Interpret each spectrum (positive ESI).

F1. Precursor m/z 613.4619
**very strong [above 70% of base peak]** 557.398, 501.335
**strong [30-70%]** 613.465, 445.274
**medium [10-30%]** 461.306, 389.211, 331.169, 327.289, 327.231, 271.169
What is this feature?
Losses from the precursor: C4H8 to 557.398. Retention time: 1395 s.

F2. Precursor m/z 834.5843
**very strong [above 70% of base peak]** 184.073 [C5H15NO4P+]
**medium [10-30%]** 185.077
**weak [below 10%]** 576.511 [C33H71NO4P+], 222.089 [C8H17NO4P+], 186.078, 86.096 [C5H12N+]
Identity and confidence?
Best ion formula, uncertain: C44H85NO11P+. Retention time: 1398 s.

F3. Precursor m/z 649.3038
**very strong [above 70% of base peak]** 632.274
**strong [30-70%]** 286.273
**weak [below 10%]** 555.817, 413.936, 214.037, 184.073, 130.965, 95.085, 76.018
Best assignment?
Formula candidates: C38H41N4O6+ (score 0.14, explains 79%). Losses from the precursor: NH3 to 632.274. Low-mass fragments fit 95.085 C7H11+. Retention time: 1414 s.

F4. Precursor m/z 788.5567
**very strong [above 70% of base peak]** 184.073
**strong [30-70%]** 310.274 [C19H36NO2+], 292.263 [C19H34NO+]
**medium [10-30%]** 490.045, 266.284 [C18H36N+], 109.101 [C8H13+], 97.101 [C7H13+], 95.086 [C7H11+], 81.070 [C6H9+]
**weak [below 10%]** 267.268 [C18H35O+]
Identity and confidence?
Best ion formula, uncertain: C44H80NNaO7P+. This spectrum alone may not be enough to confirm it. Retention time: 1415 s.

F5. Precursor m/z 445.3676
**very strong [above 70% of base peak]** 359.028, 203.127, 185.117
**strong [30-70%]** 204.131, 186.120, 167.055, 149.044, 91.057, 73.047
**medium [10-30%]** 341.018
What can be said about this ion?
Best ion formula, uncertain: C29H49O3+. This spectrum alone may not be enough to confirm it. Some main peaks are unassigned, so the spectrum may be mixed. Retention time: 1420 s.

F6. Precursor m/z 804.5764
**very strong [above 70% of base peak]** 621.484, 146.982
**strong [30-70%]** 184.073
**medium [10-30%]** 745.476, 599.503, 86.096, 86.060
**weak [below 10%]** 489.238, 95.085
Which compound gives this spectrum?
Low-mass fragments fit 86.096 C5H12N+, 86.060 C4H8NO+. Retention time: 1434 s.

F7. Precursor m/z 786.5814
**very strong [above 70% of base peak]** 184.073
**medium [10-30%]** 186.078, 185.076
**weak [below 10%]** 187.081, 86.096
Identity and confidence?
A weak lead: PE 38:4, C43H78NO8P, [M+NH4]+. The selected precursor is its M+1 isotope peak. Retention time: 1434 s.

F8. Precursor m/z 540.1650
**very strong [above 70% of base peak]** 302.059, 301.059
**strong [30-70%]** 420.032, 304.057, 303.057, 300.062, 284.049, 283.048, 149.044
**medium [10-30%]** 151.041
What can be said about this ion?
Formula candidates: C23H30N3O10S+ (score 0.14, explains 75%). Low-mass fragments fit 149.044 C5H9O5+. Retention time: 1465 s.

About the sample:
Sample origin: Homo sapiens
Mass spectrometer: Orbitrap Eclipse
This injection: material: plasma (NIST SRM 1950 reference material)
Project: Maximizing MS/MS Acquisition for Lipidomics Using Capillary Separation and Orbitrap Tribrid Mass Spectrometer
